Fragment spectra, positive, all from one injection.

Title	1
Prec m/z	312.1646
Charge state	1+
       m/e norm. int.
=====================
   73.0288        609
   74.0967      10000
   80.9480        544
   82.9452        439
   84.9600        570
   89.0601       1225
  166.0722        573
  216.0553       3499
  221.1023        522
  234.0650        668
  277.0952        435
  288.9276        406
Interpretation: Ion formula probably C12H26NO8+. A better scan would help confirm this. (p = 0.68). tR 1.0 min.
Annotated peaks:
m/z 73.0288 C3H5O2+
m/z 89.0601 C4H9O2+
m/z 221.1023 C9H17O6+ (loss of C3H9NO2)

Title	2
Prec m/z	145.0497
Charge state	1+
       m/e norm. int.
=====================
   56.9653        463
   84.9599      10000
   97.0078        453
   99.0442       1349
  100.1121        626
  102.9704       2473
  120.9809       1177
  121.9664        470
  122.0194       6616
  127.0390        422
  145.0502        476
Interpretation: Ion formula probably C6H9O4+. Much of the strong signal is not assigned to this ion. tR 1.1 min.

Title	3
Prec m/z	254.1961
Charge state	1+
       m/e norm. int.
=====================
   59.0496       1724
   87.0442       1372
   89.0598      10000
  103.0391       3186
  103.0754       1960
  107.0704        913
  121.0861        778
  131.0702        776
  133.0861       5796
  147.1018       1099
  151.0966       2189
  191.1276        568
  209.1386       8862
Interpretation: Likely formula C11H24O5 ([M+NH4]+, ion C11H28NO5+). Class: Organooxygen compounds. (p = 0.74). tR 1.1 min.
Annotated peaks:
m/z 59.0496 C3H7O+
m/z 87.0442 C4H7O2+
m/z 89.0598 C4H9O2+
m/z 103.0391 C4H7O3+
m/z 103.0754 C5H11O2+
m/z 107.0704 C4H11O3+
m/z 121.0861 C5H13O3+
m/z 131.0702 C6H11O3+
m/z 133.0861 C6H13O3+
m/z 151.0966 C6H15O4+
m/z 191.1276 C9H19O4+ (loss of C2H9NO)
m/z 209.1386 C9H21O5+ (loss of C2H7N)

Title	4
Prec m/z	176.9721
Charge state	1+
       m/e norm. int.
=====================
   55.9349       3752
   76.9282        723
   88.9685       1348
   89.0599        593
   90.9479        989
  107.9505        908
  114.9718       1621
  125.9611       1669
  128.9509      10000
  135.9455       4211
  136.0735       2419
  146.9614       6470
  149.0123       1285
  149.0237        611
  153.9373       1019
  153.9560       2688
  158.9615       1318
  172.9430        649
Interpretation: Likely inorganic or metal-containing ion. (p = 0.80). tR 1.1 min.

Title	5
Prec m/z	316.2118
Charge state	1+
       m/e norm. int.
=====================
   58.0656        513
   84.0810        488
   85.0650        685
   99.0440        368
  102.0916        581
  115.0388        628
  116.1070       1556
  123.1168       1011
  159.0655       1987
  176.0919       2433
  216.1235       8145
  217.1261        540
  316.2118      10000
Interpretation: [M+H]+ of C16H29NO5; best candidate, uncertain: COC(=O)CCC(=O)OCCN1C(C)(C)CC(O)CC1(C)C. (p = 0.64). tR 1.1 min.
Structure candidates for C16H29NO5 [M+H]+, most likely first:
COC(=O)CCC(=O)OCCN1C(C)(C)CC(O)CC1(C)C, p=0.64
C=C(CC(=O)OC)OOCCN1C(C)(C)CC(O)CC1(C)C, p=0.06
COC(=O)CCC(=O)OCCN1C(C)(C)CCC(O)C1(C)C, p=0.03
something else, p=0.27
Annotated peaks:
m/z 58.0656 C3H8N+
m/z 84.0810 C5H10N+
m/z 85.0650 C5H9O+
m/z 99.0440 C5H7O2+
m/z 102.0916 C5H12NO+
m/z 115.0388 C5H7O3+
m/z 116.1070 C6H14NO+
m/z 123.1168 C9H15+
m/z 159.0655 C7H11O4+
m/z 176.0919 C7H14NO4+
m/z 216.1235 C10H18NO4+
m/z 316.2118 C16H30NO5+ precursor

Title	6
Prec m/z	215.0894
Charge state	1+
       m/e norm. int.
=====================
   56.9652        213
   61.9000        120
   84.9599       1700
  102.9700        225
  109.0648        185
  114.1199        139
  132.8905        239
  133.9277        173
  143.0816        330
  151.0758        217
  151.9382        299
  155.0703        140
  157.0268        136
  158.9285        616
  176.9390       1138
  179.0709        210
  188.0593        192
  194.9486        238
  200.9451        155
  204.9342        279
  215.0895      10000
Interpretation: Likely inorganic or metal-containing ion. (p = 0.80). tR 1.1 min.

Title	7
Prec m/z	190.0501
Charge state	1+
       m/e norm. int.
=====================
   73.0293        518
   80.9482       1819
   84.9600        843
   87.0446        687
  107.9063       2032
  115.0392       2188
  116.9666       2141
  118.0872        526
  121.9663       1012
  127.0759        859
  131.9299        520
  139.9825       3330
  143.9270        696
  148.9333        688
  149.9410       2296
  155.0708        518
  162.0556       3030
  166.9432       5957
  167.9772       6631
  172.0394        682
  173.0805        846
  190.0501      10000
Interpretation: Ion formula probably C10H8NO3+. Much of the strong signal is not assigned to this ion. tR 1.2 min.

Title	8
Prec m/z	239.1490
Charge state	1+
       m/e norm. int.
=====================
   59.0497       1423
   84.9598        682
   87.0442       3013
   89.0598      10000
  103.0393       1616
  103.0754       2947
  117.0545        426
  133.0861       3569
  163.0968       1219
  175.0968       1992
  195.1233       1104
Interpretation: [M+H]+ of C10H22O6; best candidate, uncertain: pentaethylene glycol, OCCOCCOCCOCCOCCO. Class: Organooxygen compounds. (p = 0.53). tR 1.2 min.
Structure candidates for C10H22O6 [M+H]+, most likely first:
pentaethylene glycol, OCCOCCOCCOCCOCCO, p=0.53
2-[2-[2-(2,2-dimethoxyethoxy)ethoxy]ethoxy]ethanol, COC(COCCOCCOCCO)OC, p=0.18
COCOCCOCCOCCOCCO (in silico), p=0.04
something else, p=0.25
Annotated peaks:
m/z 59.0497 C3H7O+
m/z 87.0442 C4H7O2+
m/z 89.0598 C4H9O2+
m/z 103.0393 C4H7O3+
m/z 103.0754 C5H11O2+
m/z 117.0545 C5H9O3+
m/z 133.0861 C6H13O3+
m/z 163.0968 C7H15O4+ (loss of C3H8O2)
m/z 175.0968 C8H15O4+ (loss of C2H8O2)
m/z 195.1233 C8H19O5+ (loss of C2H4O)

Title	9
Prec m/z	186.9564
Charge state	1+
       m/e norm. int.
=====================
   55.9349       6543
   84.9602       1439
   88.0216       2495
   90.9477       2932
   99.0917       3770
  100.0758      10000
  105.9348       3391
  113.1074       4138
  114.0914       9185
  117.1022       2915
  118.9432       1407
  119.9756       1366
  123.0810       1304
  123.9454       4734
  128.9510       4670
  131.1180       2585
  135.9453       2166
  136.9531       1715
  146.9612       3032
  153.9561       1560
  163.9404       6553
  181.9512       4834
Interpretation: Likely inorganic or metal-containing ion. (p = 0.80). tR 1.2 min.

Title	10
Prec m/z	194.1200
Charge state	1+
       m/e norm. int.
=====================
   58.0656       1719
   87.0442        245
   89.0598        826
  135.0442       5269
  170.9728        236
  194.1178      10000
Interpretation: Likely formula C11H15NO2 ([M+H]+, ion C11H16NO2+). (p = 0.84). tR 1.2 min.
Structure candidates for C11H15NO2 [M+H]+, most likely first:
Butyl 4-aminobenzoate, CCCCOC(=O)c1ccc(N)cc1, p=0.20
pentyl pyridine-4-carboxylate, CCCCCOC(=O)c1ccncc1, p=0.04
something else, p=0.76
Annotated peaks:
m/z 58.0656 C3H8N+
m/z 87.0442 C4H7O2+
m/z 135.0442 C8H7O2+ (loss of C3H9N)
m/z 194.1178 C11H16NO2+ precursor

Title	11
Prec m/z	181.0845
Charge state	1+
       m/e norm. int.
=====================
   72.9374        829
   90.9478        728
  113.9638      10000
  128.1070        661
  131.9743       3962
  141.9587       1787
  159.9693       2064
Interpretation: Likely inorganic or metal-containing ion. (p = 0.80). tR 1.2 min.

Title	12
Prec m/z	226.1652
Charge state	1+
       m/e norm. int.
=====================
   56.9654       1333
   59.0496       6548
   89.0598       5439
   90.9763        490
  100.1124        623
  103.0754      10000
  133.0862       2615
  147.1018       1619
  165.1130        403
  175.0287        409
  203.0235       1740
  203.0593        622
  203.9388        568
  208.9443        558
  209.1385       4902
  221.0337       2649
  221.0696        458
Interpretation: [M+NH4]+ of C9H20O5, probably COCCOCCOCCOCCO. Class: Organooxygen compounds. (p = 0.77). tR 1.2 min.
Structure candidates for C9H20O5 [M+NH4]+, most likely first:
COCCOCCOCCOCCO, p=0.77
something else, p=0.23
Annotated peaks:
m/z 59.0496 C3H7O+
m/z 89.0598 C4H9O2+
m/z 103.0754 C5H11O2+ (piece *CCOCCOC)
m/z 133.0862 C6H13O3+ (loss of C3H11NO2)
m/z 147.1018 C7H15O3+ (piece *CCOCCOCCOC)
m/z 165.1130 C7H17O4+ (loss of C2H7NO)
m/z 209.1385 C9H21O5+ (loss of NH3)

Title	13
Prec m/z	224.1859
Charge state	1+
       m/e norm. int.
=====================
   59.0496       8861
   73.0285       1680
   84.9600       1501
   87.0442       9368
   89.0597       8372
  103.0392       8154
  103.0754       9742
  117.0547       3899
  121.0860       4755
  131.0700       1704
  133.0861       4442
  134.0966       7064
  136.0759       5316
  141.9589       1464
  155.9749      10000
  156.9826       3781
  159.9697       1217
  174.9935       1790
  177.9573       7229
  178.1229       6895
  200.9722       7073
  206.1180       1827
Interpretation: Ion formula probably C10H26NO4+. The call may need more than this one scan. tR 1.2 min.

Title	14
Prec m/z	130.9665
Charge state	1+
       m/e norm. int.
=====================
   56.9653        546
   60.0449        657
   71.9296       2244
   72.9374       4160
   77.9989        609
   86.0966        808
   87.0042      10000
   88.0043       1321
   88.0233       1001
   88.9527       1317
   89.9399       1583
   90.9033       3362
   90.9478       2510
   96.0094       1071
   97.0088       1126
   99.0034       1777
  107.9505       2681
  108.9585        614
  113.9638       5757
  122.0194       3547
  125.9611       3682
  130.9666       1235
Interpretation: Probably not a sample metabolite as such: iron adduct ion, FeC2H5NO2+. (p = 0.97). tR 1.2 min.

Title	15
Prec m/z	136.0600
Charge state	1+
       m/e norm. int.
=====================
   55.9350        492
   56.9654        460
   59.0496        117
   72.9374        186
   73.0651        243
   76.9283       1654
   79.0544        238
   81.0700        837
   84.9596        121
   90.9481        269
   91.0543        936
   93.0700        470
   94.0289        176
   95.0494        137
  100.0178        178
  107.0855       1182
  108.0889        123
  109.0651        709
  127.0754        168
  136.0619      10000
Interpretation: The ion is C4H10NO4+. Possibly formed in the source. tR 1.2 min.

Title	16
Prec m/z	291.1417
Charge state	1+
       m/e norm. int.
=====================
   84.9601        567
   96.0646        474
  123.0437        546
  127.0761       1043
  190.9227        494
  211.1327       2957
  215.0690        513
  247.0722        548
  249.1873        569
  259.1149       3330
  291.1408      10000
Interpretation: Ion formula probably C11H24NaO7+. Another ion of the same compound would help confirm this. tR 1.3 min.

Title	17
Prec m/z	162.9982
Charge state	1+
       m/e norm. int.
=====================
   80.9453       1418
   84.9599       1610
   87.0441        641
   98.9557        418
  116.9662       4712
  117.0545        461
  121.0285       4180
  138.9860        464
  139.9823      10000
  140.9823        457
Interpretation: Likely inorganic or metal-containing ion. (p = 0.80). tR 1.3 min.

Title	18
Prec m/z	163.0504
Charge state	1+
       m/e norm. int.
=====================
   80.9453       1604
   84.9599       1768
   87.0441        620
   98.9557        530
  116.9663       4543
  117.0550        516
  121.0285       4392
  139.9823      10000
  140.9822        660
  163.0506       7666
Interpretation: Ion formula probably C8H7N2O2+. Possibly formed in the source. Much of the strong signal is not assigned to this ion. tR 1.3 min.

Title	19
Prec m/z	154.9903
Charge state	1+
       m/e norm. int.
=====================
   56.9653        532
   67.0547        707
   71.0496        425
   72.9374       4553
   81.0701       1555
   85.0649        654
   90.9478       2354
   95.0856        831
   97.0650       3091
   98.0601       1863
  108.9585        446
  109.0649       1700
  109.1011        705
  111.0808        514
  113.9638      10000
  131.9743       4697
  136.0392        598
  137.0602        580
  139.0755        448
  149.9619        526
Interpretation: Probably not a sample metabolite as such: iron adduct ion, FeC4H7N2O+. (p = 0.89). tR 1.3 min.

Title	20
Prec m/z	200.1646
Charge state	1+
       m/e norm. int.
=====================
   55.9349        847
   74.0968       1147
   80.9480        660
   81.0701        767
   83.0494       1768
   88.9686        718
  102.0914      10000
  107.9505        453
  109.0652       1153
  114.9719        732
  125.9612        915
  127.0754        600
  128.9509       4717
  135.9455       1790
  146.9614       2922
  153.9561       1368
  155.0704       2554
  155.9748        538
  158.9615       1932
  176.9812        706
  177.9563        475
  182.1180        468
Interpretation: The ion is C11H22NO2+. Much of the strong signal is not assigned to this ion. tR 1.3 min.

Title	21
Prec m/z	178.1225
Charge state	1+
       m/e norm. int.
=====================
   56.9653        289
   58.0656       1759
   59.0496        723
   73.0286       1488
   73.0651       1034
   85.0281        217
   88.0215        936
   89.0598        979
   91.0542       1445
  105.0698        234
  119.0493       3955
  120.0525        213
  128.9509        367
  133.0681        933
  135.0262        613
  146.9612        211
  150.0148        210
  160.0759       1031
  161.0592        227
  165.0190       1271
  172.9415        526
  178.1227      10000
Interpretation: Likely formula C11H15NO ([M+H]+, ion C11H16NO+). (p = 0.90). tR 1.4 min.
Annotated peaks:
m/z 58.0656 C3H8N+
m/z 59.0496 C3H7O+
m/z 73.0651 C4H9O+
m/z 91.0542 C7H7+ (loss of C4H9NO)
m/z 105.0698 C8H9+ (loss of C3H7NO)
m/z 119.0493 C8H7O+ (loss of C3H9N)
m/z 178.1227 C11H16NO+ precursor

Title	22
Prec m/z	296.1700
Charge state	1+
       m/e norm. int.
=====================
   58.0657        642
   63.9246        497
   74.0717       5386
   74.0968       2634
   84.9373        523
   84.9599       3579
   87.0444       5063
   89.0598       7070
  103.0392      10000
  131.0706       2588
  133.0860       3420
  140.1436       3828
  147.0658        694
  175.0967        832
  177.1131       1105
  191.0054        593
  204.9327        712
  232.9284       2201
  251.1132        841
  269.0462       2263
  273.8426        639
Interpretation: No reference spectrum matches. Formula: undetermined. Low-mass fragments fit 140.1436 C9H18N+, 131.0706 C6H11O3+, 103.0392 C4H7O3+, 89.0598 C4H9O2+, 87.0444 C4H7O2+, 74.0968 C4H12N+, 74.0717 C2H8N3+, 58.0657 C3H8N+. tR 1.4 min.

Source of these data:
Source given for the study: environmental samples
Acquired on: Q Exactive
Preparation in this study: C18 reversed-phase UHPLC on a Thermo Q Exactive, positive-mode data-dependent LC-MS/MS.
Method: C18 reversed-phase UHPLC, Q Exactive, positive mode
Study: EMP 500 Metabolomics
Keywords: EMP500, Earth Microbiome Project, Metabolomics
